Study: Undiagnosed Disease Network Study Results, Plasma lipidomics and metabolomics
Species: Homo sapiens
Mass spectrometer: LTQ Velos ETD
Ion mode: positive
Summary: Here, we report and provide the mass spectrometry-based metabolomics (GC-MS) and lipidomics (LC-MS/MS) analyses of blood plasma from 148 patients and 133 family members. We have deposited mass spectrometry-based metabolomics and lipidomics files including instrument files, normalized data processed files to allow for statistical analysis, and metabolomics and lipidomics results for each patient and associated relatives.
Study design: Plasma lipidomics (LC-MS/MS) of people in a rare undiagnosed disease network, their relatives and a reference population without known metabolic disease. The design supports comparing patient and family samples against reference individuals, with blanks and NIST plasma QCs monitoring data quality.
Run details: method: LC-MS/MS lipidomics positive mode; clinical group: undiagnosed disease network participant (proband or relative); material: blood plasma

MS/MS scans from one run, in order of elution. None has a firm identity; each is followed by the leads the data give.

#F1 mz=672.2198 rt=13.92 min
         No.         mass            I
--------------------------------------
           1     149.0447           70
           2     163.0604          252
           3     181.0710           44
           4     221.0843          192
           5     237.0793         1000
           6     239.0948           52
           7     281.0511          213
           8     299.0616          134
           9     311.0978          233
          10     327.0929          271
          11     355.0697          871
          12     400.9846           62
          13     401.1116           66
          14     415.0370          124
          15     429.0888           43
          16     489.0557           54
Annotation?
Small ions: 163.0604 C6H11O5+, 149.0447 C5H9O5+. Commonly read as 163.0604 (hexose oxonium), though other structures fit.

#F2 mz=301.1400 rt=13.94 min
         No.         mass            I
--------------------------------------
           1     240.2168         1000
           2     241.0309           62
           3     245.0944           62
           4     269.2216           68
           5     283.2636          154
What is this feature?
Composition C16H22NaO4+; not identified further. This ion alone may not settle the call.

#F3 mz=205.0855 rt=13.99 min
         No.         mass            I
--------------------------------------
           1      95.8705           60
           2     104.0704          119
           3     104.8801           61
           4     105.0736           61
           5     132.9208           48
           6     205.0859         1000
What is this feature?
Tentative composition C12H13O3+. A better scan would help confirm this.

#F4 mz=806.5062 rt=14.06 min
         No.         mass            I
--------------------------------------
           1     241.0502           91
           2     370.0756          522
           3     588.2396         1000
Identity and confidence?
Tentative composition C48H69N3NaO6+. A better scan would help confirm this.

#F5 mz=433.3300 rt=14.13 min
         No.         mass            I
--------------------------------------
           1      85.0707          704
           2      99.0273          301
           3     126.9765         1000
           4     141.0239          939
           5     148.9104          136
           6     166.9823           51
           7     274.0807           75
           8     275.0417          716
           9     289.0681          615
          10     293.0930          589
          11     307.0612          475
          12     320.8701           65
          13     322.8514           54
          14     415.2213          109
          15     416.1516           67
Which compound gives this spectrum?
Tentative composition C27H45O4+. A better scan would help confirm this. Some main peaks are unassigned, so the spectrum may be mixed.

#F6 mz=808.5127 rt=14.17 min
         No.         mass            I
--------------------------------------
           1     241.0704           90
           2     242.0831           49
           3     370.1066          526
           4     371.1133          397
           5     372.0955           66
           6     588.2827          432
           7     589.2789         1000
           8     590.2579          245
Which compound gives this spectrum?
Tentative composition C48H69N3NaO6+. What was isolated is the M+2 isotope of that ion.

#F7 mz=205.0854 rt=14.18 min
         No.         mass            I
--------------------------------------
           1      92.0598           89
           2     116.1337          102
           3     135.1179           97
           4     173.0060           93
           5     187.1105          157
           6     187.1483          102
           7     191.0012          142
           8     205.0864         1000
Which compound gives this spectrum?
Tentative composition C12H13O3+. A better scan would help confirm this.

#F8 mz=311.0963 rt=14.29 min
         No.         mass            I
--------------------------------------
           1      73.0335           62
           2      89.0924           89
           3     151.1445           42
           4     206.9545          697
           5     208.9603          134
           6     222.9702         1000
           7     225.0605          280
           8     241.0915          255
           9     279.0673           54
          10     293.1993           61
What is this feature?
Reads as siloxane background ion. A better scan would help confirm this.

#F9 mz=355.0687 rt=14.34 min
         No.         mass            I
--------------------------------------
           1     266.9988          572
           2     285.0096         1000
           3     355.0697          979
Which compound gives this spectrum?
Reads as siloxane background ion.

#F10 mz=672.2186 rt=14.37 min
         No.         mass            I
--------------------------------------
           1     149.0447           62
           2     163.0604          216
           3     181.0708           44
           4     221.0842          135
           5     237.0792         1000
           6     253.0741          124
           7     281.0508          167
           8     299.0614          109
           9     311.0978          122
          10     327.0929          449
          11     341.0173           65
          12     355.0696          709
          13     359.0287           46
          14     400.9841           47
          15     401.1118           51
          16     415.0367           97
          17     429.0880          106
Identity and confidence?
Small ions: 163.0604 C6H11O5+, 149.0447 C5H9O5+. Commonly read as 163.0604 (hexose oxonium), though other structures fit.

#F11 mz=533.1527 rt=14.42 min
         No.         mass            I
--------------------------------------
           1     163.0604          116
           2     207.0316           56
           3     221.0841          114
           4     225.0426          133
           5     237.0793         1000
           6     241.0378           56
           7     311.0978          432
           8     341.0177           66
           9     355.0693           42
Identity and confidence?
Small ions: 163.0604 C6H11O5+. Tentative formulas, best first: C20H29N4O11S+, score 0.09.

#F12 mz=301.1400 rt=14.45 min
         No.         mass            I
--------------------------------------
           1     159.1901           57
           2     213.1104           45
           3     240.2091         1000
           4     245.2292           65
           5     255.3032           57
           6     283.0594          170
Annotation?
Composition C16H22NaO4+; not identified further. This ion alone may not settle the call.

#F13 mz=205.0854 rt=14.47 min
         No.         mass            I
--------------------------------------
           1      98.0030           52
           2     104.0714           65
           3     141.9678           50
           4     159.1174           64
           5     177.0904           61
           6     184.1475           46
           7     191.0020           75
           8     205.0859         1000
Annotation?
Tentative composition C12H13O3+. A better scan would help confirm this.

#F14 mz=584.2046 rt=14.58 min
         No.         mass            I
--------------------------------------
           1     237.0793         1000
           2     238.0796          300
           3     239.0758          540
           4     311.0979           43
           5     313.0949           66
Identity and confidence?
Tentative formulas, best first: C29H34N3O8S+, score 0.20.

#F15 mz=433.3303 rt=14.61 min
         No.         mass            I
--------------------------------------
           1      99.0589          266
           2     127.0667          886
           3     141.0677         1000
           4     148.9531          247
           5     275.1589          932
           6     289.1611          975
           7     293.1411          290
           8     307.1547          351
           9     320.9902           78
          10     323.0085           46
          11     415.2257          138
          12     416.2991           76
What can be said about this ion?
Tentative composition C27H45O4+. A better scan would help confirm this. Some main peaks are unassigned, so the spectrum may be mixed.

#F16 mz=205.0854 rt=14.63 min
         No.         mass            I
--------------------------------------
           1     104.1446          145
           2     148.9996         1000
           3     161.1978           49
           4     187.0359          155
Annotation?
Tentative composition C12H13O3+. A better scan would help confirm this. Some main peaks are unassigned, so the spectrum may be mixed.
